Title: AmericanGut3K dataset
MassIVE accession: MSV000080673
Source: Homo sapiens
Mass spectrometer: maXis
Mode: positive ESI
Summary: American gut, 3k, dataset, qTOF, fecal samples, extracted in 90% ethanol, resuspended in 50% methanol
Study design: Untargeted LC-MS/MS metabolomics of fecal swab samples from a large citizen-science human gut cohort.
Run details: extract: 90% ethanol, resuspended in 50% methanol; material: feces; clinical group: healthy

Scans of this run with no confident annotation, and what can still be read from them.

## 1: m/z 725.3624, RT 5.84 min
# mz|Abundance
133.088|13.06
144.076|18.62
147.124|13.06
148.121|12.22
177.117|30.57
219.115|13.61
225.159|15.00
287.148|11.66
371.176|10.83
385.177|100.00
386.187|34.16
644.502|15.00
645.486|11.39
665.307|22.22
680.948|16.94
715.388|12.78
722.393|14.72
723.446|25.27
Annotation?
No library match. No formula scored well. By mass alone: 147.124 C5H15N4O+.

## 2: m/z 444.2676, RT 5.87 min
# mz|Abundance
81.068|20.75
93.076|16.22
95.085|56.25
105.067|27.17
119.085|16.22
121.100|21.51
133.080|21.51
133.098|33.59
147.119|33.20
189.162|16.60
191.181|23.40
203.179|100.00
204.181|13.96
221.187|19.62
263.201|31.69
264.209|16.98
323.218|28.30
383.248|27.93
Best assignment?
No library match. No formula scored well. By mass alone: 121.100 C9H13+, 119.085 C9H11+, 95.085 C7H11+.

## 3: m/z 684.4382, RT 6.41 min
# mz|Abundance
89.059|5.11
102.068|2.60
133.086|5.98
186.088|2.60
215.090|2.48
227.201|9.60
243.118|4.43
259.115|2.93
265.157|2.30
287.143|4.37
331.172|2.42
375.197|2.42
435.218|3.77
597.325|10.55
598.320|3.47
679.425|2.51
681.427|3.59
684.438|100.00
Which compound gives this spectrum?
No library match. No formula scored well. By mass alone: 89.059 C4H9O2+. Often a marker: 89.059 (polyethylene glycol unit); isomers are possible.

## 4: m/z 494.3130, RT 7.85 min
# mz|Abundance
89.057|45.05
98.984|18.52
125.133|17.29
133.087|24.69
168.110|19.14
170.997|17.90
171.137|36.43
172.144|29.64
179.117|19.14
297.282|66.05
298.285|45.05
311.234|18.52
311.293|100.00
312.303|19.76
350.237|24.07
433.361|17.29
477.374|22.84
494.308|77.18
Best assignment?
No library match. No formula scored well. By mass alone: 125.133 C9H17+.

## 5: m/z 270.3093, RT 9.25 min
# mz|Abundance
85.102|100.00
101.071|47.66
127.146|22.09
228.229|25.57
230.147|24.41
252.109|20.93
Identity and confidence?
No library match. No formula scored well.
